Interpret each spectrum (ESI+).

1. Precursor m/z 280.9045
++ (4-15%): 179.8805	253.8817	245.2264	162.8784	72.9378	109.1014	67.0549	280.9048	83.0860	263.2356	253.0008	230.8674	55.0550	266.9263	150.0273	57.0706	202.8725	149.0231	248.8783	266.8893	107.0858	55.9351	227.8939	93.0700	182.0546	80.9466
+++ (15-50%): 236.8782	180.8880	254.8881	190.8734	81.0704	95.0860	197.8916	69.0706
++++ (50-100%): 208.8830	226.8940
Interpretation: Likely inorganic or metal-containing ion. Estimated probability 0.80. The spectrum may be mixed. Eluted at 216 s. CE 40.

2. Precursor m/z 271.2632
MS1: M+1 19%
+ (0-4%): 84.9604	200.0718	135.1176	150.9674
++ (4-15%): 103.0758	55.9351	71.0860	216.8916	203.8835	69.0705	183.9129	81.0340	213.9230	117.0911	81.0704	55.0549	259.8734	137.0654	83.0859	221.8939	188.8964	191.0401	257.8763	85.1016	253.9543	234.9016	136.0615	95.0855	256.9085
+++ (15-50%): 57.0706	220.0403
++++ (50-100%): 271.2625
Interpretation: The ion is C17H35O2+. Eluted at 217 s. CE 40.

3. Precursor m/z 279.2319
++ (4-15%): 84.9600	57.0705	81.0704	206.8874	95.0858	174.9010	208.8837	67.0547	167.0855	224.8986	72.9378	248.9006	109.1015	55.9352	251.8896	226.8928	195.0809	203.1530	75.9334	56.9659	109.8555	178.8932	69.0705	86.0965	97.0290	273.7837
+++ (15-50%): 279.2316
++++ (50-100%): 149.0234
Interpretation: Best ion formula, uncertain: C18H31O2+. Some main peaks are unassigned, so the spectrum may be mixed. The spectrum may be mixed. Eluted at 217 s. CE 40.

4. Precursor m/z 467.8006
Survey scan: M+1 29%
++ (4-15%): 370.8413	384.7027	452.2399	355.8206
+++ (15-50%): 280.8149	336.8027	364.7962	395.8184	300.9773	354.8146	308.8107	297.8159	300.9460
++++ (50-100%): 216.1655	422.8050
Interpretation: Likely inorganic or metal-containing ion. Estimated probability 0.65. Eluted at 216 s. CE 40.

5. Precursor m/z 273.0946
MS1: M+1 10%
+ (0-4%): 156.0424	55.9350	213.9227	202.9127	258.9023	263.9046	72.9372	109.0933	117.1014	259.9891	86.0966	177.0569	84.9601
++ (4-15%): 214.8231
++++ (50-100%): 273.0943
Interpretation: Likely inorganic or metal-containing ion. This scan alone may not settle the call. Estimated probability 0.78. Eluted at 217 s. CE 40.

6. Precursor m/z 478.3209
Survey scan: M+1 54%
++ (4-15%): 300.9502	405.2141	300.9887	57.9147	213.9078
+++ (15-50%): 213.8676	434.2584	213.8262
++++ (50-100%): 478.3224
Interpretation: Best ion formula, uncertain: C33H40N3+. Eluted at 216 s. CE 40.

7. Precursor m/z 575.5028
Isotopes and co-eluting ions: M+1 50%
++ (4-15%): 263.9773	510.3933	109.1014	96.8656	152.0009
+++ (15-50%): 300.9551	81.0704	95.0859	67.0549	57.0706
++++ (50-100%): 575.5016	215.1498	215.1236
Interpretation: Small ions: 109.1014 C8H13+, 95.0859 C7H11+, 81.0704 C6H9+, 67.0549 C5H7+, 57.0706 C4H9+. Eluted at 217 s. CE 40.

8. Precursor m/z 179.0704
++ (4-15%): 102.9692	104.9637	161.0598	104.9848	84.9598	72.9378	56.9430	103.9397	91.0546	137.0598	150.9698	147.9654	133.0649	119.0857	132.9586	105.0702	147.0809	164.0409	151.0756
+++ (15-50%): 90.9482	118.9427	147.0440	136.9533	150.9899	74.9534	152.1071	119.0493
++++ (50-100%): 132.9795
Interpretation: Best ion formula, uncertain: C10H11O3+. The call may need more than this one scan. Some main peaks are unassigned, so the spectrum may be mixed. The spectrum may be mixed. Eluted at 216 s. CE 40.

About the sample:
Sample origin: Triticum aestivum
Mass spectrometer: Thermo Q Exactive HF-X Orbitrap
Extract: 80% methanol
Strain: Zhoumai 22
Material: grain
Method: positive polarity, C18
This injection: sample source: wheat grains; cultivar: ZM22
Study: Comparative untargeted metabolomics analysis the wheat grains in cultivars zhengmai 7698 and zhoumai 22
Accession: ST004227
